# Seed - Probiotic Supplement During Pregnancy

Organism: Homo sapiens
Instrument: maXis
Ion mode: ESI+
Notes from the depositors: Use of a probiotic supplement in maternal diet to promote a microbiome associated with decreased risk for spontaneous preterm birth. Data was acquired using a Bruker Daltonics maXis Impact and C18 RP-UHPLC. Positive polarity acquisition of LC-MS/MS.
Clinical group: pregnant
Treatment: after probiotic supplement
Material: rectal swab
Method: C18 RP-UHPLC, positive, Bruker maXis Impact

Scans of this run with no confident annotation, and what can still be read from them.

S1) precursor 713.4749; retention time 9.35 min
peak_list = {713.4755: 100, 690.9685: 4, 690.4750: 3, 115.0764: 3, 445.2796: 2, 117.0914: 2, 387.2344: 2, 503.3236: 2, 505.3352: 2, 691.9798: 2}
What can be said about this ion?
Unknown.

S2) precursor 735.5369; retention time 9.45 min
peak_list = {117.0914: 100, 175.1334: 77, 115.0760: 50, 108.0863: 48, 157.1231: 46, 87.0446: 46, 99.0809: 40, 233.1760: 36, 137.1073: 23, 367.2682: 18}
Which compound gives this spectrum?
Low-mass fragments fit 87.0446 C4H7O2+.

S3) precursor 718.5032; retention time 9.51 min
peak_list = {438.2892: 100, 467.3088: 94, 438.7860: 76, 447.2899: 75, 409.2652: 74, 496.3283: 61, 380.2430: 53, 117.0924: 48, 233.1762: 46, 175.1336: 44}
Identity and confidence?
Unknown.

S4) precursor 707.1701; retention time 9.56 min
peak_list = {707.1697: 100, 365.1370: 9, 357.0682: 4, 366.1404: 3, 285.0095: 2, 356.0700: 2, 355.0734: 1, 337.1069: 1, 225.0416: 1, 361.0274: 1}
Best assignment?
Likely siloxane background ion. A better scan would help confirm this.

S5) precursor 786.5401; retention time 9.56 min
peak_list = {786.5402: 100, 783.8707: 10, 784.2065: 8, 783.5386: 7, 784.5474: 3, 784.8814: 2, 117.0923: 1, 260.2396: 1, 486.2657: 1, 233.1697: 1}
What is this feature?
Best ion formula, uncertain: C44H78NNaO7P+. This ion alone may not settle the call.

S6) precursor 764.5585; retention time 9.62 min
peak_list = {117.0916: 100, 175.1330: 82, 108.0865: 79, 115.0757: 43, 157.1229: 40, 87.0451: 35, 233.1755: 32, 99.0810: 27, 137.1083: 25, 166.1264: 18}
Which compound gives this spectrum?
Best ion formula, uncertain: C44H79NO7P+. A better scan would help confirm this.
Assigned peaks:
  m/z 87.0451 C4H7O2+
  m/z 99.0810 C6H11O+
  m/z 115.0757 C6H11O2+
  m/z 117.0916 C6H13O2+
  m/z 157.1229 C9H17O2+
  m/z 175.1330 C9H19O3+
  m/z 233.1755 C12H25O4+

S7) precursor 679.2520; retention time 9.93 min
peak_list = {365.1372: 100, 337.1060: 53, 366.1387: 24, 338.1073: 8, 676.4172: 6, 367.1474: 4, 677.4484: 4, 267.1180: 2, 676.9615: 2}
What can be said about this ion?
Tentative formulas, best first: C40H39O10+, score 0.12.

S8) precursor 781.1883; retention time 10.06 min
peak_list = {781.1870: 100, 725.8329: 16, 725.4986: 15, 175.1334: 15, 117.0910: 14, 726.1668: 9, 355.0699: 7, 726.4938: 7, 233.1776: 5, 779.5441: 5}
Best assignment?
Likely siloxane background ion. A better scan would help confirm this.

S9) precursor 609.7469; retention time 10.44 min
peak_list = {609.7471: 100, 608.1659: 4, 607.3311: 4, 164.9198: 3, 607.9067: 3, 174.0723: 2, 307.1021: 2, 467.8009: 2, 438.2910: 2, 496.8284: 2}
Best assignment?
Likely siloxane background ion. A better scan would help confirm this.

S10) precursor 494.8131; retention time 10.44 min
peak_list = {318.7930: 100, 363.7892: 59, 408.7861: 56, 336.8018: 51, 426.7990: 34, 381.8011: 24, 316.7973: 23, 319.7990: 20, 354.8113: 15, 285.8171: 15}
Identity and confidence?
Likely inorganic or metal-containing ion.

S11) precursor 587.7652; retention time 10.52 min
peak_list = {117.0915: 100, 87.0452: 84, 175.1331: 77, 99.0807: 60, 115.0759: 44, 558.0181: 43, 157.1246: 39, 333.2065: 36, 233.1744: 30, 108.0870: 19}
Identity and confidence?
Low-mass fragments fit 157.1246 C9H17O2+, 87.0452 C4H7O2+.

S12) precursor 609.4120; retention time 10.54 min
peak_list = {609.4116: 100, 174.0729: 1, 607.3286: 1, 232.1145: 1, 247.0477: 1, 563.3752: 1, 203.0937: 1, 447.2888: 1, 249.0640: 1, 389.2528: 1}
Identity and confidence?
Likely siloxane background ion. A better scan would help confirm this.

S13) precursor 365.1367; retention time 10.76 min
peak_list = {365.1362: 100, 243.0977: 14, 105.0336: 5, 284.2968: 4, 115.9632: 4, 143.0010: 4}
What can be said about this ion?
Best ion formula, uncertain: C20H22NaO5+.
Assigned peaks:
  m/z 105.0336 C7H5O+
  m/z 243.0977 C13H16NaO3+
  m/z 365.1362 C20H22NaO5+ (precursor)

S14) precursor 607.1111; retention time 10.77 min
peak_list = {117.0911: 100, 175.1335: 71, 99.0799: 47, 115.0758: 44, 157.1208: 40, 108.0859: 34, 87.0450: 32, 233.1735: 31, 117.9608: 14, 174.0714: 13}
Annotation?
Low-mass fragments fit 87.0450 C4H7O2+.

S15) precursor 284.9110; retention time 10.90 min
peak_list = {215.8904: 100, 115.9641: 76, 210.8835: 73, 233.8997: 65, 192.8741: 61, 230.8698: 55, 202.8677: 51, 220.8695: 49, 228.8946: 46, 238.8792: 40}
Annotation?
Likely inorganic or metal-containing ion.

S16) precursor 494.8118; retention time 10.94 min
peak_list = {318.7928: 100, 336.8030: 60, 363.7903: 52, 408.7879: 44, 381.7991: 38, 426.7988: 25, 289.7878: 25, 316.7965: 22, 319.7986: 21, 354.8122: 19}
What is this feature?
Likely inorganic or metal-containing ion.

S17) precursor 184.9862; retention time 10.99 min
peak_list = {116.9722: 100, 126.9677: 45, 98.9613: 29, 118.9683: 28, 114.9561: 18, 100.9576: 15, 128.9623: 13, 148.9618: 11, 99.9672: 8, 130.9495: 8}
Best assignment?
Likely inorganic or metal-containing ion.

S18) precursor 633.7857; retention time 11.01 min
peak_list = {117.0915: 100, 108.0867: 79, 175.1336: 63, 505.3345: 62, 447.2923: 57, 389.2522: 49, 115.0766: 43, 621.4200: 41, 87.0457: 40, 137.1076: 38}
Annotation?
Low-mass fragments fit 87.0457 C4H7O2+.

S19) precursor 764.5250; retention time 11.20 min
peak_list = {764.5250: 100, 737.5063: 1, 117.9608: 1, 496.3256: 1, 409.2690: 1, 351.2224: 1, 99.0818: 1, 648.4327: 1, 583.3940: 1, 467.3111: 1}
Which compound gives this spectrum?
Best ion formula, uncertain: C43H75NO8P+. A better scan would help confirm this.
Assigned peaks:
  m/z 99.0818 C6H11O+
  m/z 467.3111 C23H48O7P+
  m/z 737.5063 C42H74O8P+ (loss of HCN)
  m/z 764.5250 C43H75NO8P+ (precursor)

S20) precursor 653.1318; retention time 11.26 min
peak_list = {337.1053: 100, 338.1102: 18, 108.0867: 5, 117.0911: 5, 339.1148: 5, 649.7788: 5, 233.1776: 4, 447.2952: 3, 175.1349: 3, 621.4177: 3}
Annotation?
Tentative formulas, best first: C35H25O13+, score 0.33; C28H29O18+, score 0.25.

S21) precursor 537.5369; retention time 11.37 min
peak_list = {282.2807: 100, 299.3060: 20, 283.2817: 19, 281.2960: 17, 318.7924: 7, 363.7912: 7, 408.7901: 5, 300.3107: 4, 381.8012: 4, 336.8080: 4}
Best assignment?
[M+H]+ of C34H68N2O2; a weak lead is N-[2-(hexadecanoylamino)ethyl]hexadecanamide, CCCCCCCCCCCCCCCC(=O)NCCNC(=O)CCCCCCCCCCCCCCC or something close to it. Likely class: Fatty Acyls.
Candidates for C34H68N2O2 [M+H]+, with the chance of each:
  N-[2-(hexadecanoylamino)ethyl]hexadecanamide, CCCCCCCCCCCCCCCC(=O)NCCNC(=O)CCCCCCCCCCCCCCC 0.66
  not listed 0.34
Assigned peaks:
  m/z 281.2960 C18H37N2+
  m/z 282.2807 C18H36NO+
  m/z 299.3060 C18H39N2O+

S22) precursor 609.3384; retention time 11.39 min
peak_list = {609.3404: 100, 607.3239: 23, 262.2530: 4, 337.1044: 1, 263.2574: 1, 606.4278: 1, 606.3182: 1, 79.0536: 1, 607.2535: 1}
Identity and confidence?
Best ion formula, uncertain: C34H50NaO8+. A better scan would help confirm this.

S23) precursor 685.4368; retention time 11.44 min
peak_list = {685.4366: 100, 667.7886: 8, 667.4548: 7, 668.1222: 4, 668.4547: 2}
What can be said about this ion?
Best ion formula, uncertain: C42H63NaO4P+. This ion alone may not settle the call.

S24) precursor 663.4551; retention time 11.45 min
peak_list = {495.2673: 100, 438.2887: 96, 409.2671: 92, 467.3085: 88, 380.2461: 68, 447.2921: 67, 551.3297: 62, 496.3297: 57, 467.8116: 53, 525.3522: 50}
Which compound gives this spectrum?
Ion formula C42H64O4P+; adduct and structure open. A better scan would help confirm this.
Candidates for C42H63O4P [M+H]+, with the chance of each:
  Tris(2,4-di-tert-butylphenyl)phosphate, CC(C)(C)c1ccc(OP(=O)(Oc2ccc(C(C)(C)C)cc2C(C)(C)C)Oc2ccc(C(C)(C)C)cc2C(C)(C)C)c(C(C)(C)C)c1 0.18
  tris(2,6-ditert-butylphenyl) phosphate, CC(C)(C)c1cccc(C(C)(C)C)c1OP(=O)(Oc1c(C(C)(C)C)cccc1C(C)(C)C)Oc1c(C(C)(C)C)cccc1C(C)(C)C 0.07
  tris(2,5-ditert-butylphenyl) phosphate, CC(C)(C)c1ccc(C(C)(C)C)c(OP(=O)(Oc2cc(C(C)(C)C)ccc2C(C)(C)C)Oc2cc(C(C)(C)C)ccc2C(C)(C)C)c1 0.03
  not listed 0.72
Assigned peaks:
  m/z 495.2673 C30H40O4P+
  m/z 525.3522 C33H50O3P+
  m/z 551.3297 C34H48O4P+

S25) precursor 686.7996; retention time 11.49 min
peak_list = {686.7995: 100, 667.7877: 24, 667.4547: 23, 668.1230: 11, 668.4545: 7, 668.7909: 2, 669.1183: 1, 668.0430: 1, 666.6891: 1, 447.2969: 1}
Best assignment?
Likely inorganic or metal-containing ion. A better scan would help confirm this.

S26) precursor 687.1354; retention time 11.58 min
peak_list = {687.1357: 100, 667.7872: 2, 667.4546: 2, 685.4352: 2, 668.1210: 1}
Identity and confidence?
Likely inorganic or metal-containing ion. A better scan would help confirm this.

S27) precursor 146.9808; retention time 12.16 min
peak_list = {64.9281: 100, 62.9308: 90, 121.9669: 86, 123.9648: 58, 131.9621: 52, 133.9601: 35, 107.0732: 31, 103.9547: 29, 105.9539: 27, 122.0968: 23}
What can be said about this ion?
Likely inorganic or metal-containing ion.

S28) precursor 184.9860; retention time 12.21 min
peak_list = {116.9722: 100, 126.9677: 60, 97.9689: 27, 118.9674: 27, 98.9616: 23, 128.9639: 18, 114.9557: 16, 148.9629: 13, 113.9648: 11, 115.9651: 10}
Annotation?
Likely inorganic or metal-containing ion.

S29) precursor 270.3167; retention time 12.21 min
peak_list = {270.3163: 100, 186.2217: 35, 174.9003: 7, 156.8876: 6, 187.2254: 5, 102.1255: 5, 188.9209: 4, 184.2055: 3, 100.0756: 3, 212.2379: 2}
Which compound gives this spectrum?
Best ion formula, uncertain: C18H40N+. Likely class: Organonitrogen compounds.
Assigned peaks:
  m/z 184.2055 C12H26N+ (loss of C6H14)
  m/z 186.2217 C12H28N+ (loss of C6H12)
  m/z 212.2379 C14H30N+ (loss of C4H10)
  m/z 270.3163 C18H40N+ (precursor)

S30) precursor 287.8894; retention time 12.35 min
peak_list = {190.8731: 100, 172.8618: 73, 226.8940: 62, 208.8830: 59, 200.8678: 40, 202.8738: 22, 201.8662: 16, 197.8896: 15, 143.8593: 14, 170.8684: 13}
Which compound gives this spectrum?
Likely inorganic or metal-containing ion.

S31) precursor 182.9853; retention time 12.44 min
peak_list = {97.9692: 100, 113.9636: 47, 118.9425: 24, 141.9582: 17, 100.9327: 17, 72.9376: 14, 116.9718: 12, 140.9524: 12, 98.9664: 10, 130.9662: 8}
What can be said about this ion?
Likely inorganic or metal-containing ion.
